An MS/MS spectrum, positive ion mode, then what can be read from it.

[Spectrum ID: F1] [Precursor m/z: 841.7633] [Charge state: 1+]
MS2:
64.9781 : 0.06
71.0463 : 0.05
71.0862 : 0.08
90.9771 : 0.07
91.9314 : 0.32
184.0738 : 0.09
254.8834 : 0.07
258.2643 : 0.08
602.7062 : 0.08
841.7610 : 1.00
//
Best ion formula, uncertain: C53H102NaO5+. This ion alone may not settle the call. Retention 17.3 min.

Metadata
Organism: Homo sapiens
Acquired on: Q-Exactive
Preparation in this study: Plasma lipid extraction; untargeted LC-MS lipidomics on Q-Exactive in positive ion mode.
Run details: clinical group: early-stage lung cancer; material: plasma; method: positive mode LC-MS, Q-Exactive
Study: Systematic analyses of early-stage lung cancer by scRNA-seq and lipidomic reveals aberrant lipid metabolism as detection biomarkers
